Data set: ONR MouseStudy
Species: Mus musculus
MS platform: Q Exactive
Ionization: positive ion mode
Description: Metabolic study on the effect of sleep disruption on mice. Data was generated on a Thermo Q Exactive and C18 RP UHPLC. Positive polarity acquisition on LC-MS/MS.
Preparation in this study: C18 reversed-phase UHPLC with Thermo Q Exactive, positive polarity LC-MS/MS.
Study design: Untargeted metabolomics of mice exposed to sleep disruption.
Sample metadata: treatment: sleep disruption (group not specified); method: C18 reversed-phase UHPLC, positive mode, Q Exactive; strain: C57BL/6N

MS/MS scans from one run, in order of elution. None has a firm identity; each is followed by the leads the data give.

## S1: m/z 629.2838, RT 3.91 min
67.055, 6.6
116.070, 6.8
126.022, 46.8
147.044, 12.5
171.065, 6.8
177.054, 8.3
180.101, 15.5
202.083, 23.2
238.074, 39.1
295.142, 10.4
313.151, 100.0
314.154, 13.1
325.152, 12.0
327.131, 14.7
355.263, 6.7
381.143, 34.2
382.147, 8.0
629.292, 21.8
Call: Small ions: 116.070 C5H10NO2+, 67.055 C5H7+.

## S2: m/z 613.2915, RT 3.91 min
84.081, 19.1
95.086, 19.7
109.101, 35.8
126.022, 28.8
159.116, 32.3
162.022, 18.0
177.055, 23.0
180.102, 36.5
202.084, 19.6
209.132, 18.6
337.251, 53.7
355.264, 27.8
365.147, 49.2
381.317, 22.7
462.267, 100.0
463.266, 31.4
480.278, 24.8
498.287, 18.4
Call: Small ions: 159.116 C12H15+, 109.101 C8H13+, 95.086 C7H11+, 84.081 C5H10N+. Commonly read as 84.081 (lysine or pipecolate immonium), though other structures fit.

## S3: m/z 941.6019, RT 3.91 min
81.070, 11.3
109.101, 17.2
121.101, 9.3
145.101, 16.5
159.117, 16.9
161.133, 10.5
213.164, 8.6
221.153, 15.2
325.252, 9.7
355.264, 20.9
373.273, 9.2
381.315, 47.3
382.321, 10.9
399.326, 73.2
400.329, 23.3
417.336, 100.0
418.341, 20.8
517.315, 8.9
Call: Small ions: 161.133 C12H17+, 159.117 C12H15+, 145.101 C11H13+, 109.101 C8H13+, 81.070 C6H9+.

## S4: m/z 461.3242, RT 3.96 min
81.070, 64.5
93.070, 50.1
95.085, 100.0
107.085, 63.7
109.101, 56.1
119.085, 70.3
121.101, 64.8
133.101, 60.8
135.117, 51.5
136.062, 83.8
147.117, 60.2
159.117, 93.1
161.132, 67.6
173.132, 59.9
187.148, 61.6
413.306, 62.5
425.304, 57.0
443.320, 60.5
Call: Tentative composition C28H45O5+. (p = 0.69).
Peaks:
- 81.070 = C6H9+
- 93.070 = C7H9+
- 95.085 = C7H11+
- 107.085 = C8H11+
- 109.101 = C8H13+
- 119.085 = C9H11+
- 135.117 = C10H15+
- 147.117 = C11H15+
- 159.117 = C12H15+
- 161.132 = C12H17+
- 173.132 = C13H17+
- 187.148 = C14H19+
- 413.306 = C27H41O3+ (CH4O2 lost)
- 425.304 = C28H41O3+ (2 H2O lost)

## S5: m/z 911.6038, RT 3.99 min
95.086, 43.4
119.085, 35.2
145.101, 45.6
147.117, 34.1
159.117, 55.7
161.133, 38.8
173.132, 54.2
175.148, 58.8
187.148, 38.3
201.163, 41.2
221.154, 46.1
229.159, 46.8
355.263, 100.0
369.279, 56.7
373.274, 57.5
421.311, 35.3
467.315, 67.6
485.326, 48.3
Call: Small ions: 173.132 C13H17+, 161.133 C12H17+, 159.117 C12H15+, 147.117 C11H15+, 145.101 C11H13+, 119.085 C9H11+, 95.086 C7H11+.

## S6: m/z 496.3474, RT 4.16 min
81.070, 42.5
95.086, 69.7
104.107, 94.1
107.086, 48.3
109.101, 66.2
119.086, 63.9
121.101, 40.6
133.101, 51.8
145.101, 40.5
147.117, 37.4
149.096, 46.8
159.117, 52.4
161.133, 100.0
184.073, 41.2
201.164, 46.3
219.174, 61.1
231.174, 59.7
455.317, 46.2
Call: Small ions: 161.133 C12H17+, 159.117 C12H15+, 147.117 C11H15+, 145.101 C11H13+, 119.086 C9H11+, 109.101 C8H13+, 107.086 C8H11+, 104.107 C5H14NO+, 95.086 C7H11+, 81.070 C6H9+. Commonly read as 104.107 (choline), though other structures fit. Ranked ion formulas (unconfirmed): C24H50NO9+ 0.41; C28H50NO4S+ 0.09.

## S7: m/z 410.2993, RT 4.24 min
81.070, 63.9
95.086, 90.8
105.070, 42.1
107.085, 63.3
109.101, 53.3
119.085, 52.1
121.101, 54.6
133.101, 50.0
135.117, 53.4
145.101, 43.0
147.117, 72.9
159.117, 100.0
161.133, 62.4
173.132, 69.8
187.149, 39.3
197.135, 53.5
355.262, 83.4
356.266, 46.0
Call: Mass differences fit 3 H2O to 356.266. Ranked ion formulas (unconfirmed): C22H40N3O4+ 0.64. Top candidate: [M+H]+ of C22H39N3O4. If C22H40N3O4+: fragments: 187.149 C14H19+, 173.132 C13H17+, 161.133 C12H17+, 159.117 C12H15+, 147.117 C11H15+, 145.101 C11H13+, 135.117 C10H15+, 119.085 C9H11+, 109.101 C8H13+, 107.085 C8H11+, 105.070 C8H9+, 95.086 C7H11+, 81.070 C6H9+. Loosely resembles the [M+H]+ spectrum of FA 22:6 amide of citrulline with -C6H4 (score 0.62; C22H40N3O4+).

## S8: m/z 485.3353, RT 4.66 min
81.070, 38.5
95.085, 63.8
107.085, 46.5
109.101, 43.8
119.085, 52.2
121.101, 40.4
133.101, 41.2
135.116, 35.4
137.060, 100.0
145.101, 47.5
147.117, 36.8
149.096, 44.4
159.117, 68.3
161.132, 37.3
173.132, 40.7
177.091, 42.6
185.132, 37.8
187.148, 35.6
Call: Small ions: 173.132 C13H17+, 161.132 C12H17+, 159.117 C12H15+, 147.117 C11H15+, 145.101 C11H13+, 135.116 C10H15+, 119.085 C9H11+, 109.101 C8H13+, 107.085 C8H11+, 95.085 C7H11+, 81.070 C6H9+. Ranked ion formulas (unconfirmed): C29H45N2O4+ 0.12.

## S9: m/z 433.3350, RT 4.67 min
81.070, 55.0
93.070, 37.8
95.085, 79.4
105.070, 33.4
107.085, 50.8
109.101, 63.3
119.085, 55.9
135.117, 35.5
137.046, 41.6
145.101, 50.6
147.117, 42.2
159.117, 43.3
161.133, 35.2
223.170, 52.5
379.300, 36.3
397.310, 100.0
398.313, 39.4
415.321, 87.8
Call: Small ions: 161.133 C12H17+, 159.117 C12H15+, 147.117 C11H15+, 145.101 C11H13+, 135.117 C10H15+, 119.085 C9H11+, 109.101 C8H13+, 107.085 C8H11+, 105.070 C8H9+, 95.085 C7H11+, 93.070 C7H9+, 81.070 C6H9+.

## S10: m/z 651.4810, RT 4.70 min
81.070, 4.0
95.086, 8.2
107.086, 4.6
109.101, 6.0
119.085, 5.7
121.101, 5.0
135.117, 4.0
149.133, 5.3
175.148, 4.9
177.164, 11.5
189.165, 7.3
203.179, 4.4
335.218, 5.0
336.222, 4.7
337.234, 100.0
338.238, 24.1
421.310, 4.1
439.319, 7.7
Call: Tentative composition C36H68NaO8+. This ion alone may not settle the call. (p = 0.62).
Peaks:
- 95.086 = C7H11+
- 107.086 = C8H11+
- 109.101 = C8H13+
- 119.085 = C9H11+
- 135.117 = C10H15+
- 149.133 = C11H17+
- 175.148 = C13H19+
- 177.164 = C13H21+
- 189.165 = C14H21+
- 203.179 = C15H23+
- 335.218 = C18H32NaO4+
- 337.234 = C18H34NaO4+

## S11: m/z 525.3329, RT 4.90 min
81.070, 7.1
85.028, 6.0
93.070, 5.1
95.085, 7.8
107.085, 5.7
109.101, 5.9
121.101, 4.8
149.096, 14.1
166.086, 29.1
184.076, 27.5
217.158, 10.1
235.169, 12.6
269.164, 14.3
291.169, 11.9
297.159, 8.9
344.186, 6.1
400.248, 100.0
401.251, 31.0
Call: Small ions: 109.101 C8H13+, 107.085 C8H11+, 95.085 C7H11+, 93.070 C7H9+, 85.028 C4H5O2+, 81.070 C6H9+.

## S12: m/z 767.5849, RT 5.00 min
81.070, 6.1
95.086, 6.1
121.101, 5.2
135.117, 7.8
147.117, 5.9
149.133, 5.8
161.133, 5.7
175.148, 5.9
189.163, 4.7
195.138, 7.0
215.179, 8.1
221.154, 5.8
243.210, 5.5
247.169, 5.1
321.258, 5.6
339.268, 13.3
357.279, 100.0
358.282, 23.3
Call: Tentatively CC(CCC(=O)OC1CCC2(C)C(CCC3C2CC(O)C2(C)C(C(C)CCC(=O)O)CCC32)C1)C1CCC2C3CCC4CC(O)CCC4(C)C3CC(O)C12C or a related isomer (C48H78O7, [M+H]+). Likely class: Steroids and steroid derivatives. (p = 0.51).
Peaks:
- 81.070 = C6H9+
- 95.086 = C7H11+
- 135.117 = C10H15+
- 147.117 = C11H15+
- 149.133 = C11H17+
- 161.133 = C12H17+
- 175.148 = C13H19+
- 189.163 = C14H21+
- 195.138 = C12H19O2+
- 215.179 = C16H23+
- 221.154 = C14H21O2+
- 243.210 = C18H27+
- 247.169 = C16H23O2+
- 321.258 = C24H33+
- 339.268 = C24H35O+
- 357.279 = C24H37O2+

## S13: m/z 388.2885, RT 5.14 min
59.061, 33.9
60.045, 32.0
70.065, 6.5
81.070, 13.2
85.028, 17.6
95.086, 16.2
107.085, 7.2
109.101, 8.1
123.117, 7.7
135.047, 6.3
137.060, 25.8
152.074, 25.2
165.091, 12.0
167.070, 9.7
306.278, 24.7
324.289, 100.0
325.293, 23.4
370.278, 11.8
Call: Mass differences fit H2O to 370.278. Small ions: 123.117 C9H15+, 109.101 C8H13+, 107.085 C8H11+, 95.086 C7H11+, 85.028 C4H5O2+, 81.070 C6H9+, 70.065 C4H8N+, 60.045 C2H6NO+, 59.061 C2H7N2+.
